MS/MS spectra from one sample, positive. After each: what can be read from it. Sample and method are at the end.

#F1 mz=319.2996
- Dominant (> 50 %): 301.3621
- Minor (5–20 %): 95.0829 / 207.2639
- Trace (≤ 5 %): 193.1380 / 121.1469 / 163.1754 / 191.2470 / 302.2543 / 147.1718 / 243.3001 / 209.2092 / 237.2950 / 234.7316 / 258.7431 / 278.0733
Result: Ion formula C22H39O+; adduct and structure open. This scan alone may not settle the call. Some main peaks are unassigned, so the spectrum may be mixed. RT = 33.6 min

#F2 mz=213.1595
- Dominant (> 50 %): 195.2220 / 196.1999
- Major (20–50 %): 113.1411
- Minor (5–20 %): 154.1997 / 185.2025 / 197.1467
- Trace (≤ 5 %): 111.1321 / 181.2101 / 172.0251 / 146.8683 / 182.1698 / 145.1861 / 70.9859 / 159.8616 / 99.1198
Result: Ion formula C11H21N2O2+; adduct and structure open. This scan alone may not settle the call. Some main peaks are unassigned, so the spectrum may be mixed. RT = 33.4 min

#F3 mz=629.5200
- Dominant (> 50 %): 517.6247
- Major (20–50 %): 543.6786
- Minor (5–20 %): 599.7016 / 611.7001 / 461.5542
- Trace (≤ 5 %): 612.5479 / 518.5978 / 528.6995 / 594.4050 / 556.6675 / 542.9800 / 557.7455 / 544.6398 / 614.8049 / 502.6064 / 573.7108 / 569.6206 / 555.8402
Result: Likely inorganic or metal-containing ion. This scan alone may not settle the call. RT = 34.9 min

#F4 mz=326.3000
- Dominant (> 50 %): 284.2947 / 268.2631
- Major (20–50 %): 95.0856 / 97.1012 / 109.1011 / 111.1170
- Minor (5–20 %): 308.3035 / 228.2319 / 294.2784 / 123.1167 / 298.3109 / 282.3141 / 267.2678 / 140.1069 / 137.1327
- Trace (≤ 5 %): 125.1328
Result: Low-mass fragments fit 123.1167 C9H15+, 111.1170 C8H15+, 109.1011 C8H13+, 97.1012 C7H13+, 95.0856 C7H11+. RT = 34.8 min

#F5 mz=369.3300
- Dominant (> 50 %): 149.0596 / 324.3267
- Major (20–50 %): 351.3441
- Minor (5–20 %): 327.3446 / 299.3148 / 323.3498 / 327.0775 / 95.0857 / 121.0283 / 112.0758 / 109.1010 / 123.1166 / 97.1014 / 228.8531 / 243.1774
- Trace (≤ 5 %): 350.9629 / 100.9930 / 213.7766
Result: Low-mass fragments fit 123.1166 C9H15+, 109.1010 C8H13+, 97.1014 C7H13+, 95.0857 C7H11+. RT = 34.9 min

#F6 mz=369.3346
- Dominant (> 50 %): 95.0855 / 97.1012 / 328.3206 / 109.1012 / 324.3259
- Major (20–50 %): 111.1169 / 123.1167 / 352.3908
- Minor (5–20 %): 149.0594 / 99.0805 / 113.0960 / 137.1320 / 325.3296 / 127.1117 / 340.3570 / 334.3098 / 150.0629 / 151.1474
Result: Best ion formula, uncertain: C23H45O3+. RT = 34.8 min.
Assigned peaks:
  151.1474: C11H19+
  137.1320: C10H17+
  127.1117: C8H15O+
  123.1167: C9H15+
  113.0960: C7H13O+
  111.1169: C8H15+
  109.1012: C8H13+
  99.0805: C6H11O+
  97.1012: C7H13+
  95.0855: C7H11+

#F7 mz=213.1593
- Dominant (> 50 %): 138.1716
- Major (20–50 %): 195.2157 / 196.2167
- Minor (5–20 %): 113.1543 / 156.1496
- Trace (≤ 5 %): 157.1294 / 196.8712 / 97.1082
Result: Best ion formula, uncertain: C11H21N2O2+. Some main peaks are unassigned, so the spectrum may be mixed. RT = 35.5 min

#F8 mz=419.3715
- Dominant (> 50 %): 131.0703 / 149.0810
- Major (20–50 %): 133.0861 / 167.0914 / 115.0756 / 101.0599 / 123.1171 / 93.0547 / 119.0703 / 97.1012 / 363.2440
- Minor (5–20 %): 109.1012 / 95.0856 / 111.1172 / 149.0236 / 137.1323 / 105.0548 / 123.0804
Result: Ion C24H51O5+, likely [M+H]+ of C24H50O5; structure open. Likely class: Glycerolipids. RT = 34.7 min.
Possible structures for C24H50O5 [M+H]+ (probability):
  CC(C)CCCCCCCCCCCCCCCOCC(O)COCC(O)CO, p=0.17
  CCCCCCC(C)CCCCCCCCCCOCC(O)COCC(O)CO, p=0.10
  3-(2-hydroxy-3-octadecoxypropoxy)propane-1,2-diol, CCCCCCCCCCCCCCCCCCOCC(O)COCC(O)CO, p=0.08
  something else, p=0.65
Assigned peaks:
  167.0914: C6H15O5+
  149.0810: C6H13O4+
  137.1323: C10H17+
  131.0703: C6H11O3+
  123.1171: C9H15+
  123.0804: C8H11O+
  119.0703: C5H11O3+
  115.0756: C6H11O2+
  111.1172: C8H15+
  109.1012: C8H13+
  105.0548: C4H9O3+
  101.0599: C5H9O2+
  97.1012: C7H13+
  95.0856: C7H11+
  93.0547: C3H9O3+

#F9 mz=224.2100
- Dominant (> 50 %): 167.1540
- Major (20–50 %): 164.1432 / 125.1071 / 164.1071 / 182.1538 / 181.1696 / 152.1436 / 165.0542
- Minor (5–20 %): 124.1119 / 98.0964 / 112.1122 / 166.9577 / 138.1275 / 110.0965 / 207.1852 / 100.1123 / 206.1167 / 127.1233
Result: Best ion formula, uncertain: C13H26N3+. The call may need more than this one scan. RT = 34.9 min.
Assigned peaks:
  207.1852: C13H23N2+ (NH3 lost)
  181.1696: C11H21N2+ (C2H5N lost)
  167.1540: C10H19N2+ (C3H7N lost)
  164.1432: C11H18N+ (C2H8N2 lost)
  152.1436: C10H18N+ (C3H8N2 lost)
  138.1275: C9H16N+ (C4H10N2 lost)
  127.1233: C7H15N2+ (C6H11N lost)
  125.1071: C7H13N2+ (C6H13N lost)
  124.1119: C8H14N+
  112.1122: C7H14N+
  110.0965: C7H12N+
  100.1123: C6H14N+
  98.0964: C6H12N+

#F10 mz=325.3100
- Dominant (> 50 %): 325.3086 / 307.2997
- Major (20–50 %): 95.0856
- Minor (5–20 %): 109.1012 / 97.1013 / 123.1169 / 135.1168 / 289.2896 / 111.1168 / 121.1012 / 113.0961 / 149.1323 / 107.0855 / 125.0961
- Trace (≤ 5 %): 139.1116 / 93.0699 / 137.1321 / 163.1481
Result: Ion C21H41O2+, likely [M+H]+ of C21H40O2; structure open. Likely class: Fatty Acyls. RT = 35.1 min.
Assigned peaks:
  325.3086: C21H41O2+ (precursor)
  307.2997: C21H39O+ (H2O lost)
  289.2896: C21H37+ (2 H2O lost)
  163.1481: C12H19+
  149.1323: C11H17+
  139.1116: C9H15O+
  137.1321: C10H17+
  135.1168: C10H15+
  125.0961: C8H13O+
  123.1169: C9H15+
  121.1012: C9H13+
  113.0961: C7H13O+
  111.1168: C8H15+
  109.1012: C8H13+
  107.0855: C8H11+
  97.1013: C7H13+
  95.0856: C7H11+
  93.0699: C7H9+

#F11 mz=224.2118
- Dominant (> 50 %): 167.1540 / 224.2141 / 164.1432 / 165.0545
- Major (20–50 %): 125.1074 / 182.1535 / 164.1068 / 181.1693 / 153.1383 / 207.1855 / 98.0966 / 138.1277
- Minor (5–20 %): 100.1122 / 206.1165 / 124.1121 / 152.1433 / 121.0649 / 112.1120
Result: Ion C13H26N3+, likely [M+H]+ of C13H25N3; structure open. This scan alone may not settle the call. RT = 33.7 min.
Assigned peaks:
  224.2141: C13H26N3+ (precursor)
  207.1855: C13H23N2+ (NH3 lost)
  181.1693: C11H21N2+ (C2H5N lost)
  167.1540: C10H19N2+ (C3H7N lost)
  164.1432: C11H18N+ (C2H8N2 lost)
  153.1383: C9H17N2+ (C4H9N lost)
  152.1433: C10H18N+ (C3H8N2 lost)
  138.1277: C9H16N+ (C4H10N2 lost)
  125.1074: C7H13N2+ (C6H13N lost)
  124.1121: C8H14N+
  112.1120: C7H14N+
  100.1122: C6H14N+
  98.0966: C6H12N+

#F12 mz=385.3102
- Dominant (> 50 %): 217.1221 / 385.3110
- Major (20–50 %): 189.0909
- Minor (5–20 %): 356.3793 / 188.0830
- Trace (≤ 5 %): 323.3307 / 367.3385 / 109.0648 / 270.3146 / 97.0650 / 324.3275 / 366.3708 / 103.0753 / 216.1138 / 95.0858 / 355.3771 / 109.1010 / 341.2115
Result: Ranked ion formulas (unconfirmed): C26H41O2+ (67% of fragment height). Under C26H41O2+: assigned ions: 217.1221 C14H17O2+, 189.0909 C12H13O2+. RT = 33.5 min

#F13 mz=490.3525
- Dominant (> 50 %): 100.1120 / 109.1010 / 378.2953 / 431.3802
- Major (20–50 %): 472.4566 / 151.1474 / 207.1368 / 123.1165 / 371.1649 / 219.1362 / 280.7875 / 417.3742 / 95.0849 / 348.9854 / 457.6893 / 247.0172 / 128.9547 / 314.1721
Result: Best ion formula, uncertain: C29H48NO5+. This scan alone may not settle the call. RT = 35.2 min

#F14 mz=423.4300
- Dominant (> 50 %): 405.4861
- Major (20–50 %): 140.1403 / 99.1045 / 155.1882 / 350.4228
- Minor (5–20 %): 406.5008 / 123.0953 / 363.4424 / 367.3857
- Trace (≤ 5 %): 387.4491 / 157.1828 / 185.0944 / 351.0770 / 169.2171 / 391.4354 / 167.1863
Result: Best ion formula, uncertain: C27H55N2O+. This scan alone may not settle the call. Some main peaks are unassigned, so the spectrum may be mixed. RT = 34.4 min

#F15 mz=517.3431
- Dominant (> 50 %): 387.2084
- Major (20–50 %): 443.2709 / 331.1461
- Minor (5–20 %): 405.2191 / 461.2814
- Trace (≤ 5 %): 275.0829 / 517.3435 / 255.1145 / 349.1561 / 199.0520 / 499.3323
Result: Ranked ion formulas (unconfirmed): C31H50O4P+ (100% of fragment height); C30H49N2O3S+ (100% of fragment height); C33H45N2O3+ (97% of fragment height). Precursor loses C4H8 to 461.2814. RT = 34.0 min

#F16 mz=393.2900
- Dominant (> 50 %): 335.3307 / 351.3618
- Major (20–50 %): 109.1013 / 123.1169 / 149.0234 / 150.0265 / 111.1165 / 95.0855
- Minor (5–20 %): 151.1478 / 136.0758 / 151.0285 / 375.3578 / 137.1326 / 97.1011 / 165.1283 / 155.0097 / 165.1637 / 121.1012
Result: Low-mass fragments fit 165.1637 C12H21+, 165.1283 C11H17O+, 151.1478 C11H19+, 137.1326 C10H17+, 123.1169 C9H15+, 121.1012 C9H13+, 111.1165 C8H15+, 109.1013 C8H13+, 97.1011 C7H13+, 95.0855 C7H11+. RT = 33.9 min

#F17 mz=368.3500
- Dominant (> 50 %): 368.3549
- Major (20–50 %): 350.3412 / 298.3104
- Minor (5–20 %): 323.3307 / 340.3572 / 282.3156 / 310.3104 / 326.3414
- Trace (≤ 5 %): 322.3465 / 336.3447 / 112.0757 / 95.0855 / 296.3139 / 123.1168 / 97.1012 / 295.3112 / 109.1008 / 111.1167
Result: Best ion formula, uncertain: C23H46NO2+. This scan alone may not settle the call. RT = 34.9 min.
Assigned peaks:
  368.3549: C23H46NO2+ (precursor)
  350.3412: C23H44NO+ (H2O lost)
  340.3572: C22H46NO+ (CO lost)
  326.3414: C21H44NO+ (C2H2O lost)
  323.3307: C22H43O+ (CH3NO lost)
  322.3465: C22H44N+ (CH2O2 lost)
  310.3104: C20H40NO+ (C3H6O lost)
  298.3104: C19H40NO+ (C4H6O lost)
  282.3156: C19H40N+ (C4H6O2 lost)

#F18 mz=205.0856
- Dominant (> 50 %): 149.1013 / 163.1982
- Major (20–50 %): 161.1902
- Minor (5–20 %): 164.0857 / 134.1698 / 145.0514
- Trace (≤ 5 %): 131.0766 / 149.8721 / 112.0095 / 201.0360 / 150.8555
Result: Best ion formula, uncertain: C12H13O3+. Possibly formed in the source. Some main peaks are unassigned, so the spectrum may be mixed. RT = 34.0 min

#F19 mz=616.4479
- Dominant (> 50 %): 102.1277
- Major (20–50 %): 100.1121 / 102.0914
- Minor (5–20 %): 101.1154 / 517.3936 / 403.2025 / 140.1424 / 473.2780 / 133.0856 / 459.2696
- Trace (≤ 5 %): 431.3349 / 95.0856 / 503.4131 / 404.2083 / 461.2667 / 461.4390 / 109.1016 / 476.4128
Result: Low-mass fragments fit 140.1424 C9H18N+, 102.1277 C6H16N+, 100.1121 C6H14N+. RT = 33.4 min

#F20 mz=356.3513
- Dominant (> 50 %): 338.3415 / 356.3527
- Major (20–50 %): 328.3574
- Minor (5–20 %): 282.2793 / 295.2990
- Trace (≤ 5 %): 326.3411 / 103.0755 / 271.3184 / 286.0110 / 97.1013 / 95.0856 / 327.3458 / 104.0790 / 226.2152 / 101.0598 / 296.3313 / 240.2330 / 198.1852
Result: Ion C22H46NO2+, likely [M+H]+ of C22H45NO2; structure open. RT = 34.2 min.
Possible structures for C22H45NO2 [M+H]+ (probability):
  Arachidoyl Ethanolamide, CCCCCCCCCCCCCCCCCCCC(=O)NCCO, p=0.16
  something else, p=0.84
Assigned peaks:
  356.3527: C22H46NO2+ (precursor)
  338.3415: C22H44NO+ (H2O lost)
  328.3574: C21H46NO+ (CO lost)
  295.2990: C20H39O+ (C2H7NO lost)
  282.2793: C18H36NO+ (C4H10O lost)

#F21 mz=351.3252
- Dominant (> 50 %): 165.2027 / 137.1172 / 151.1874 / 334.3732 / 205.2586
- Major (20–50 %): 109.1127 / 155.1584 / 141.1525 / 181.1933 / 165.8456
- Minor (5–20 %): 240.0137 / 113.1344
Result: Ion formula C23H43O2+; adduct and structure open. This scan alone may not settle the call. Some main peaks are unassigned, so the spectrum may be mixed. RT = 35.5 min

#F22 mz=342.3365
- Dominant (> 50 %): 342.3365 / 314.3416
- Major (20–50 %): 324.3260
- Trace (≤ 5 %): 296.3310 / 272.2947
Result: Ion C21H44NO2+, likely [M+H]+ of C21H43NO2; structure open. RT = 33.3 min.
Assigned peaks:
  342.3365: C21H44NO2+ (precursor)
  324.3260: C21H42NO+ (H2O lost)
  314.3416: C20H44NO+ (CO lost)

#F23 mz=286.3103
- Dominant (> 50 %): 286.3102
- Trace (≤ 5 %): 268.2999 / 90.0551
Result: Best ion formula, uncertain: C18H40NO+. This scan alone may not settle the call. RT = 33.8 min.
Assigned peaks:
  286.3102: C18H40NO+ (precursor)
  268.2999: C18H38N+ (H2O lost)

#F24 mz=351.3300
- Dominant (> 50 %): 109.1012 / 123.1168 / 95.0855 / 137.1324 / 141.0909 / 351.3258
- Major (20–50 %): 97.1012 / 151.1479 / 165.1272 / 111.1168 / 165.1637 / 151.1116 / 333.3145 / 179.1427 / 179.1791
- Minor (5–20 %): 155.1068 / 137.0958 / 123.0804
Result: Low-mass fragments fit 151.1479 C11H19+, 137.1324 C10H17+, 123.1168 C9H15+, 111.1168 C8H15+, 109.1012 C8H13+, 97.1012 C7H13+, 95.0855 C7H11+. RT = 34.5 min

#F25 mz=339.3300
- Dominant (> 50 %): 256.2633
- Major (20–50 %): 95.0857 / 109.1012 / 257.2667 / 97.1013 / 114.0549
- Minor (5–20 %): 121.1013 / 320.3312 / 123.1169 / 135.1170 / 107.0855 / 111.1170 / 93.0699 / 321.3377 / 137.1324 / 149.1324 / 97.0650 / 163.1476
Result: Low-mass fragments fit 137.1324 C10H17+, 135.1170 C10H15+, 123.1169 C9H15+, 121.1013 C9H13+, 114.0549 C5H8NO2+, 111.1170 C8H15+, 109.1012 C8H13+, 107.0855 C8H11+, 97.1013 C7H13+, 95.0857 C7H11+, 93.0699 C7H9+. RT = 35.2 min

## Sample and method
Sample origin: Homo sapiens
Acquired on: LTQ Orbitrap Velos
Sample metadata: method: lipidomics LC-MS/MS positive mode, HSS T3 column, LTQ Orbitrap Velos; treatment: mock infection; material: primary human airway epithelial cells; time: 48 h
Study: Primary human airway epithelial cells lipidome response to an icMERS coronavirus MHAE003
